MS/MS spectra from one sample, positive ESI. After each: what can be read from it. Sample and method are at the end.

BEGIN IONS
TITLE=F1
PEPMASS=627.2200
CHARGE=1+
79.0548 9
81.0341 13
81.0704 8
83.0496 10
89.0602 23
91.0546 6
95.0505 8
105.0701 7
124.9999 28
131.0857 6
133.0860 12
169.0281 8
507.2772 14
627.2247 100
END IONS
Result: By mass alone: 89.0602 C4H9O2+, 83.0496 C5H7O+, 81.0704 C6H9+, 81.0341 C5H5O+, 79.0548 C6H7+. RT = 131 s

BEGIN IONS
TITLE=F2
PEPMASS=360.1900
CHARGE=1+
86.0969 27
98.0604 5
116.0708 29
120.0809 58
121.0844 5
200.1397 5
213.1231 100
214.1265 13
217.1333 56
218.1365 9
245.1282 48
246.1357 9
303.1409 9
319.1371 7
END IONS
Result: Likely Phe-Pro-Pro, NC(Cc1ccccc1)C(=O)N1CCCC1C(=O)N1CCCC1C(=O)O or a close isomer (C19H25N3O4, [M+H]+). Class: Polypeptides. (p = 0.73). RT = 133 s.
Ranked candidates for C19H25N3O4 [M+H]+: Phe-Pro-Pro, NC(Cc1ccccc1)C(=O)N1CCCC1C(=O)N1CCCC1C(=O)O 73%; not listed 27%

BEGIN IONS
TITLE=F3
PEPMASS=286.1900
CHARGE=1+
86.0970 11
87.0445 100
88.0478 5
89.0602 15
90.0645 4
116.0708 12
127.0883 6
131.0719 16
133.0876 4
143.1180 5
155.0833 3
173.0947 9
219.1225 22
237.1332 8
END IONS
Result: By mass alone: 86.0970 C5H12N+. RT = 78 s

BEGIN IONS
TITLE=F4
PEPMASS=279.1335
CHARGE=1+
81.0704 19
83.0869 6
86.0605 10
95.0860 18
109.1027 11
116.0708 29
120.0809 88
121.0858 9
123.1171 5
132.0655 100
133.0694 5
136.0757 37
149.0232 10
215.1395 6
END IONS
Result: [M+H]+ of C14H18N2O4; a weak lead is tyrosyl-proline, NC(Cc1ccc(O)cc1)C(=O)N1CCCC1C(=O)O or something close to it. Class: Carboxylic acids and derivatives. (p = 0.66). RT = 50 s.
Ranked candidates for C14H18N2O4 [M+H]+: tyrosyl-proline, NC(Cc1ccc(O)cc1)C(=O)N1CCCC1C(=O)O 30%; NC(Cc1ccccc1)C(=O)N1CC(O)CC1C(=O)O 12%; not listed 58%

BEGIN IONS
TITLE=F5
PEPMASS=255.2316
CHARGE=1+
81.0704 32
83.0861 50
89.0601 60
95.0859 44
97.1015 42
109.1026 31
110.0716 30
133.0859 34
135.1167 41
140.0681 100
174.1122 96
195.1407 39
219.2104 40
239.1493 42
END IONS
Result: Precursor loses 2 H2O to 219.2104. Main product ions: 219.2104 C16H27+, 135.1167 C10H15+, 97.1015 C7H13+, 95.0859 C7H11+, 83.0861 C6H11+, 81.0704 C6H9+. Ion formula C16H31O2+; adduct and structure open. RT = 75 s

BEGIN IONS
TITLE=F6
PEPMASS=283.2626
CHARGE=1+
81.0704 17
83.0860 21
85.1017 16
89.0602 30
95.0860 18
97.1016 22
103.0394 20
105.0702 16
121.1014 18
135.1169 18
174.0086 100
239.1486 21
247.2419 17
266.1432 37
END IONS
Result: Precursor loses 2 H2O to 247.2419. Likely formula C18H34O2 ([M+H]+, ion C18H35O2+). Much of the strong signal is not assigned to this ion. RT = 43 s

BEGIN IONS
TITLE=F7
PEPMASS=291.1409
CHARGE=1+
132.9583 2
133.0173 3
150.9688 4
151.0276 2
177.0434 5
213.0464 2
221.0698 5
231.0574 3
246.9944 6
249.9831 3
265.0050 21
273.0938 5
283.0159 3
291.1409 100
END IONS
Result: Ion formula probably C11H24NaO7+. Another ion of the same compound would help confirm this. RT = 45 s

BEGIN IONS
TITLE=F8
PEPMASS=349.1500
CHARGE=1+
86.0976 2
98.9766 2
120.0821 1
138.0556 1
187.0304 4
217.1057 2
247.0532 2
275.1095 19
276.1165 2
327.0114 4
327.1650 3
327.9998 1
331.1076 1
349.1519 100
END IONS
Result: By mass alone: 138.0556 C7H8NO2+. RT = 72 s

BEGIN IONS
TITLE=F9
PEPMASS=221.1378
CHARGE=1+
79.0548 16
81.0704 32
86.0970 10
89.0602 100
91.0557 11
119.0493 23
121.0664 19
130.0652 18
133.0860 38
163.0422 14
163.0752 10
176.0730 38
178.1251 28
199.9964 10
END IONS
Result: Ion formula probably C10H21O5+. Possibly formed in the source. (p = 0.84). RT = 107 s

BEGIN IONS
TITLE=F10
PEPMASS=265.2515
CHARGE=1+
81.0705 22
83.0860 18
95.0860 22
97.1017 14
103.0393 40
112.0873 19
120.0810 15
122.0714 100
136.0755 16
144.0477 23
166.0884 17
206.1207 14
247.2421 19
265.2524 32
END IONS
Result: Precursor loses H2O to 247.2421. By mass alone: 97.1017 C7H13+, 95.0860 C7H11+, 83.0860 C6H11+, 81.0705 C6H9+. RT = 59 s

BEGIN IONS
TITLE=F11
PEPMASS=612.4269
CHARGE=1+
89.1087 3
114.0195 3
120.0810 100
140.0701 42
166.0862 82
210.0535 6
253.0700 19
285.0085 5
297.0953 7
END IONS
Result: Ion formula probably C37H58NO6+. (p = 0.64). RT = 34 s

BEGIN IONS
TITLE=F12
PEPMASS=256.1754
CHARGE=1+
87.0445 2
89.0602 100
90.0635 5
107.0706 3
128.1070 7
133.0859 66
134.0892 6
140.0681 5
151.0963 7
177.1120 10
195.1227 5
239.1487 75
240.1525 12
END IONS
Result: Precursor loses NH3 to 239.1487. [M+NH4]+ of C10H22O6, probably pentaethylene glycol, OCCOCCOCCOCCOCCO. Class: Organooxygen compounds. (p = 0.90). RT = 37 s.
Ranked candidates for C10H22O6 [M+NH4]+: pentaethylene glycol, OCCOCCOCCOCCOCCO 90%; not listed 10%

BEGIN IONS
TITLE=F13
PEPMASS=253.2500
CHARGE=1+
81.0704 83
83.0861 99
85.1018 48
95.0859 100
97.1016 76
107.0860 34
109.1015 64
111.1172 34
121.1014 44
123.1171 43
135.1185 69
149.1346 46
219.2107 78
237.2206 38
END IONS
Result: Unknown. RT = 20 s

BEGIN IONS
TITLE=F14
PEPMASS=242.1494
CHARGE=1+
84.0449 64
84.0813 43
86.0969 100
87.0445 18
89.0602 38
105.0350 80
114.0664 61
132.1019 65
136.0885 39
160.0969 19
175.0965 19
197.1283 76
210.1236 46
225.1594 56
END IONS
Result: Precursor loses CH4O to 210.1236, CH3NO to 197.1283. By mass alone: 89.0602 C4H9O2+, 87.0445 C4H7O2+, 86.0969 C5H12N+, 84.0813 C5H10N+, 84.0449 C4H6NO+. RT = 41 s

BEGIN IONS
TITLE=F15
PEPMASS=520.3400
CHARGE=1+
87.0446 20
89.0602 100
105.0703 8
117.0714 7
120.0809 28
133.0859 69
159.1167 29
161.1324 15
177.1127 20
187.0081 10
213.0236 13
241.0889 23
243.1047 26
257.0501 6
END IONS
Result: By mass alone: 161.1324 C12H17+, 159.1167 C12H15+, 120.0809 C8H10N+, 89.0602 C4H9O2+, 87.0446 C4H7O2+. RT = 131 s

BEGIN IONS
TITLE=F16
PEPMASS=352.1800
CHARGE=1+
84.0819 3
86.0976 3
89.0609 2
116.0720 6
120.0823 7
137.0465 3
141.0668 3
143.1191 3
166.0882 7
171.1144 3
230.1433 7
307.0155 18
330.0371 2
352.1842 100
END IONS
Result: Not annotated. RT = 88 s

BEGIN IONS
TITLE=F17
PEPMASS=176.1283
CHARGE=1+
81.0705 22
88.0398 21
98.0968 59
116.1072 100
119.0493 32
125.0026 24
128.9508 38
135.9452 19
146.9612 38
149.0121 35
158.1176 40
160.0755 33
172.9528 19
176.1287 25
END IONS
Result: Precursor loses H2O to 158.1176, C2H4O2 to 116.1072. Ion formula C8H18NO3+; adduct and structure open. RT = 45 s

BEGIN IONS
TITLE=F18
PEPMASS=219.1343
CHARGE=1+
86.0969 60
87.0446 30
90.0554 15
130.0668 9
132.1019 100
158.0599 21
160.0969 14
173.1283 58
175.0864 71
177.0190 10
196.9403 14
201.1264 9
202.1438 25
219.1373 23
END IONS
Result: Precursor loses CH2O2 to 173.1283. [M+H]+ of C9H18N2O4; a weak lead is Serylleucine, CC(C)CC(NC(=O)C(N)CO)C(=O)O or something close to it. Class: Carboxylic acids and derivatives. (p = 0.55). RT = 40 s.
Ranked candidates for C9H18N2O4 [M+H]+: Serylleucine, CC(C)CC(NC(=O)C(N)CO)C(=O)O 55%; Ser-Ile, CCC(C)C(NC(=O)C(N)CO)C(=O)O 7%; not listed 38%

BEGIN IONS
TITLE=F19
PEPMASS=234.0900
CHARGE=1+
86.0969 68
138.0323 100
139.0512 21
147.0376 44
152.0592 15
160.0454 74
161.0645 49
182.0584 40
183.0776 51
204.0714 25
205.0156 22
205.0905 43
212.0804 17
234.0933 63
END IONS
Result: By mass alone: 86.0969 C5H12N+. RT = 126 s

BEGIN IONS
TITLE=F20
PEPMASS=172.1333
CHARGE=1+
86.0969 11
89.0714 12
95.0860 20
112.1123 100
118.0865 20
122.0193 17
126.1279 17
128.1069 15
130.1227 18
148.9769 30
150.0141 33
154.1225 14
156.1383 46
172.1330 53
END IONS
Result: Precursor loses H2O to 154.1225, C2H2O to 130.1227, CH2O2 to 126.1279, C2H4O2 to 112.1123. Likely formula C9H17NO2 ([M+H]+, ion C9H18NO2+). (p = 0.78). RT = 103 s

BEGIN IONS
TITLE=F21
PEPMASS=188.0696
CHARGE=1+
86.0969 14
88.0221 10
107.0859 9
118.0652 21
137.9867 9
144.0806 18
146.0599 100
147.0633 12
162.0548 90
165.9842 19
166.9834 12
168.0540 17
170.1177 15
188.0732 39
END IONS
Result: Precursor loses C2H2O to 146.0599, CO2 to 144.0806. Ion formula probably C11H10NO2+. (p = 0.84). RT = 78 s

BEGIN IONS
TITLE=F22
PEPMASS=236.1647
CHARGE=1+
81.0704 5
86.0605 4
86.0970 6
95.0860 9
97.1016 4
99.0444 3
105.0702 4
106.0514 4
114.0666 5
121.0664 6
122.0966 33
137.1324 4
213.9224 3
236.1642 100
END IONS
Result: Ion formula probably C14H22NO2+. (p = 0.88). RT = 131 s

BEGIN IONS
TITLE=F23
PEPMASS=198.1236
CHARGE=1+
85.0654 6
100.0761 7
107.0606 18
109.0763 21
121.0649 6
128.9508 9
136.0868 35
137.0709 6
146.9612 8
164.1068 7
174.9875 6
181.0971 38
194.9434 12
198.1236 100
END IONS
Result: Precursor loses NH3 to 181.0971, C3H9NO2 to 107.0606. Ion formula probably C9H16N3O2+. The call may need more than this one scan. (p = 0.68). RT = 33 s

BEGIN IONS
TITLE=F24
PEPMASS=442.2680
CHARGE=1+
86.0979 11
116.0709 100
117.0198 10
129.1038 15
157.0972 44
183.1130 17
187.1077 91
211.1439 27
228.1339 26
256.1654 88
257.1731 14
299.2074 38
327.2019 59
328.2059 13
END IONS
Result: By mass alone: 116.0709 C5H10NO2+. RT = 104 s

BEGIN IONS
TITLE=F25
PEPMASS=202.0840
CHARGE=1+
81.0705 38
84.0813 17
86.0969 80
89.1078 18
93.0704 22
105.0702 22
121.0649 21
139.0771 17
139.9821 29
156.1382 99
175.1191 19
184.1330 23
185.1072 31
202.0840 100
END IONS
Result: By mass alone: 105.0702 C8H9+, 93.0704 C7H9+, 84.0813 C5H10N+, 81.0705 C6H9+. RT = 98 s

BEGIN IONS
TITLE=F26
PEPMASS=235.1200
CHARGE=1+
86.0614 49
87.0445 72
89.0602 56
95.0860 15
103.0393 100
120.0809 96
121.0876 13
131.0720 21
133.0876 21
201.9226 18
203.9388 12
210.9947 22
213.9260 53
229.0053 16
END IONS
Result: By mass alone: 120.0809 C8H10N+, 95.0860 C7H11+, 89.0602 C4H9O2+, 87.0445 C4H7O2+. RT = 44 s

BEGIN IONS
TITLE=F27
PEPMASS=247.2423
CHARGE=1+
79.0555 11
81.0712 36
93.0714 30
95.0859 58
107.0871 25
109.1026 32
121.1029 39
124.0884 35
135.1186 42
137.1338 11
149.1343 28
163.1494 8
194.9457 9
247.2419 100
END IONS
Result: Ion formula probably C18H31+. Another ion of the same compound would help confirm this. RT = 5 s

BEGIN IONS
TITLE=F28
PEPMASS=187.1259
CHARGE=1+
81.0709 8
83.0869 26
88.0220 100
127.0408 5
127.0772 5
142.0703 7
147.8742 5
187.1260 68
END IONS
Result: Assigned ions: 88.0220 C3H6NS+, 81.0709 C6H9+. [M+H]+ of C9H18N2S, probably 3-cyclohexyl-1,1-dimethylthiourea, CN(C)C(=S)NC1CCCCC1. (p = 0.74). RT = 25 s.
Ranked candidates for C9H18N2S [M+H]+: 3-cyclohexyl-1,1-dimethylthiourea, CN(C)C(=S)NC1CCCCC1 74%; not listed 26%

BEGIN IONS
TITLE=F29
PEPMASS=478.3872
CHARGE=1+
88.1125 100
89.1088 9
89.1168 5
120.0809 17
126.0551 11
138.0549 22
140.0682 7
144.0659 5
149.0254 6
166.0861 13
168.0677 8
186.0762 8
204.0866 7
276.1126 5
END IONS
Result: Ion formula probably C29H52NO4+. (p = 0.63). RT = 31 s

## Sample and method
Source: Homo sapiens
Mass spectrometer: Q Exactive
Preparation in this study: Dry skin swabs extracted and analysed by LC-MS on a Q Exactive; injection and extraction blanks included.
Clinical group: post rupture
Time: 16 days since placement
Material: skin swab, left hip (dry swab)
Study: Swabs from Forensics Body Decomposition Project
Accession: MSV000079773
